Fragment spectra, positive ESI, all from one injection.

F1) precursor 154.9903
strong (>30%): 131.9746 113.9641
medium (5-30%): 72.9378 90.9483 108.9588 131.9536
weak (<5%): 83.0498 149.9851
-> Likely inorganic or metal-containing ion. Eluted at 1.0 min.

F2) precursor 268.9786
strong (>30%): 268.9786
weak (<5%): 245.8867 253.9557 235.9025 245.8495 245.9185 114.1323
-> Likely inorganic or metal-containing ion. Eluted at 1.1 min.

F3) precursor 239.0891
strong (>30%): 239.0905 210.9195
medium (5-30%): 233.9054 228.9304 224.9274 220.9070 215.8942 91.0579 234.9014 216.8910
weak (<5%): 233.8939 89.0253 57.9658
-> The ion is C10H16NaO5+. Another ion of the same compound would help confirm this. Eluted at 1.1 min.

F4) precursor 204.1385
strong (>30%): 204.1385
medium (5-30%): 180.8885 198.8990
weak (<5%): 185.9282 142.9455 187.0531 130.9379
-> Likely inorganic or metal-containing ion. This scan alone may not settle the call. Eluted at 1.1 min.

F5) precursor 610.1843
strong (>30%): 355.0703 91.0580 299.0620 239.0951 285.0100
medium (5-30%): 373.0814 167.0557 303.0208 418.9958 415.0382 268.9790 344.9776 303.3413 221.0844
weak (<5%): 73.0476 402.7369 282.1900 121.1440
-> Likely siloxane background ion. Eluted at 1.1 min.

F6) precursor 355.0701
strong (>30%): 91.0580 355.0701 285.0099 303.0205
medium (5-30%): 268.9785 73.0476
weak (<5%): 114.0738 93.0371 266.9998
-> Likely siloxane background ion. Eluted at 1.1 min.

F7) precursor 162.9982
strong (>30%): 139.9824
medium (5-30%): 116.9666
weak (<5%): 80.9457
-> Likely inorganic or metal-containing ion. Eluted at 1.1 min.

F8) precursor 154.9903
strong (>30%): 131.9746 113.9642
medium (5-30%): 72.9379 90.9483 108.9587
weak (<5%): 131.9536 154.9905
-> Likely inorganic or metal-containing ion. Eluted at 1.1 min.

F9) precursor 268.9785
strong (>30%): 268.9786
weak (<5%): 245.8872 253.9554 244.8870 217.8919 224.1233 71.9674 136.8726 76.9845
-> Likely inorganic or metal-containing ion. Eluted at 1.2 min.

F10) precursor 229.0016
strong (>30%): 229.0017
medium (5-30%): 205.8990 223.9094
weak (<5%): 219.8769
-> Likely inorganic or metal-containing ion. Eluted at 1.2 min.

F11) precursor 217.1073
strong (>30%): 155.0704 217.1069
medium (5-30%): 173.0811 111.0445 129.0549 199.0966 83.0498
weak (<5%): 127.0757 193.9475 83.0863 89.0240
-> Likely formula C10H16O5 ([M+H]+, ion C10H17O5+). Eluted at 1.2 min.
Ranked candidates: Lactone G (AA-DEG), O=C1CCCCC(=O)OCCOCCO1 as [M+H]+, p=0.30; bis(2-hydroxyethyl) hexanedioate, O=C(CCCCC(=O)OCCO)OCCO as [M+H-H2O]+, p=0.20; none of these, p=0.50
Peaks: 83.0498 C5H7O+; 111.0445 C6H7O2+; 127.0757 C7H11O2+ loss of C3H6O3; 129.0549 C6H9O3+ loss of C4H8O2; 155.0704 C8H11O3+ loss of C2H6O2; 173.0811 C8H13O4+ loss of C2H4O; 199.0966 C10H15O4+ loss of H2O; 217.1069 C10H17O5+ precursor

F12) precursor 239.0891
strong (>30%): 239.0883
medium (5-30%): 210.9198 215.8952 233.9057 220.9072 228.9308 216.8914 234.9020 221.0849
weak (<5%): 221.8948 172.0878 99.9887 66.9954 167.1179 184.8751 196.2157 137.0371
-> Likely inorganic or metal-containing ion. This scan alone may not settle the call. Eluted at 1.2 min.

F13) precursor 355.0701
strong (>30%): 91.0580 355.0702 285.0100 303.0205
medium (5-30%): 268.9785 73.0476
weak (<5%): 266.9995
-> Likely siloxane background ion. Eluted at 1.2 min.

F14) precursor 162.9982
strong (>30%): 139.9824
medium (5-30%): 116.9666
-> Likely inorganic or metal-containing ion. Eluted at 1.2 min.

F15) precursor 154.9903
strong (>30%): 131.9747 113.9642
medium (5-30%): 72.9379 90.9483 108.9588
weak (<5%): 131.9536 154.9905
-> Likely inorganic or metal-containing ion. Eluted at 1.2 min.

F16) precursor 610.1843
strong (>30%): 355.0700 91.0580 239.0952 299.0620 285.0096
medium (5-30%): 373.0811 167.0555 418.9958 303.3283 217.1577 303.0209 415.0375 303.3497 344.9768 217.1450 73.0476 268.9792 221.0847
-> Likely siloxane background ion. Eluted at 1.3 min.

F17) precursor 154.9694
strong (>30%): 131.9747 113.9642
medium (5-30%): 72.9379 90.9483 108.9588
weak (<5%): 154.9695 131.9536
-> Likely inorganic or metal-containing ion. Eluted at 1.3 min.

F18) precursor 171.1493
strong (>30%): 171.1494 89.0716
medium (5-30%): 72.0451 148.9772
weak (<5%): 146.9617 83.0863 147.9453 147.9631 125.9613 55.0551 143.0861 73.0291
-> [M+H]+ of C9H18N2O; best candidate, uncertain: 3-Cyclohexyl-1,1-dimethylurea, CN(C)C(=O)NC1CCCCC1. Eluted at 1.3 min.
Ranked candidates for C9H18N2O [M+H]+: 3-Cyclohexyl-1,1-dimethylurea, CN(C)C(=O)NC1CCCCC1, p=0.55; none of these, p=0.45
Peaks: 55.0551 C4H7+; 72.0451 C3H6NO+ loss of C6H13N; 83.0863 C6H11+ loss of C3H8N2O; 89.0716 C3H9N2O+ loss of C6H10; 171.1494 C9H19N2O+ precursor

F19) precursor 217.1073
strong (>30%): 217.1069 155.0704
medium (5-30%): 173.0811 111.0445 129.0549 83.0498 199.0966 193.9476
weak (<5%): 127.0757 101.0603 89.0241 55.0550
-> Likely formula C10H16O5 ([M+H]+, ion C10H17O5+). Eluted at 1.3 min.
Ranked candidates: Lactone G (AA-DEG), O=C1CCCCC(=O)OCCOCCO1 as [M+H]+, p=0.30; bis(2-hydroxyethyl) hexanedioate, O=C(CCCCC(=O)OCCO)OCCO as [M+H-H2O]+, p=0.20; none of these, p=0.50
Peaks: 83.0498 C5H7O+; 111.0445 C6H7O2+; 127.0757 C7H11O2+ loss of C3H6O3; 129.0549 C6H9O3+ loss of C4H8O2; 155.0704 C8H11O3+ loss of C2H6O2; 173.0811 C8H13O4+ loss of C2H4O; 199.0966 C10H15O4+ loss of H2O; 217.1069 C10H17O5+ precursor

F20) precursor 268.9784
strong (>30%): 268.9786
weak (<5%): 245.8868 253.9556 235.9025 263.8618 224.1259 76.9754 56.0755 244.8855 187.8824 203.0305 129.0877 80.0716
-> Likely inorganic or metal-containing ion. Eluted at 1.3 min.

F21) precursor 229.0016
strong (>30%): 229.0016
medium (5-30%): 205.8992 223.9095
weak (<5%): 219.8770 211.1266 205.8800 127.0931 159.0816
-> Likely inorganic or metal-containing ion. Eluted at 1.3 min.

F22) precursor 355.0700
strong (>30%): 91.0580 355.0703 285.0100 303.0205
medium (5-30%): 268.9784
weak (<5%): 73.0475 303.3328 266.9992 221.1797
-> Likely siloxane background ion. Eluted at 1.3 min.

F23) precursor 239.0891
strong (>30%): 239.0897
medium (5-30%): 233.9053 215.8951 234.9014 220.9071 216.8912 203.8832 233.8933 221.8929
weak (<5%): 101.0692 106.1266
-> Tentative composition C10H16NaO5+. Another ion of the same compound would help confirm this. Eluted at 1.3 min.

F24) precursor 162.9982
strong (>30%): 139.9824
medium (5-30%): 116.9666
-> Likely inorganic or metal-containing ion. Eluted at 1.3 min.

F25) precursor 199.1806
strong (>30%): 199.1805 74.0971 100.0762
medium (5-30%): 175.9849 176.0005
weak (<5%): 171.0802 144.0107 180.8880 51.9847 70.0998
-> Likely formula C11H22N2O ([M+H]+, ion C11H23N2O+). Likely class: Organic carbonic acids and derivatives. Eluted at 1.4 min.
Ranked candidates for C11H22N2O [M+H]+: 3-cyclohexyl-1,1-diethylurea, CCN(CC)C(=O)NC1CCCCC1, p=0.15; none of these, p=0.85
Peaks: 74.0971 C4H12N+; 100.0762 C5H10NO+ loss of C6H13N; 199.1805 C11H23N2O+ precursor

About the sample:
Instrument: Orbitrap QExactive HF
Run type: blank
Title: DOM Interlab-LCMS 2021 - lab15
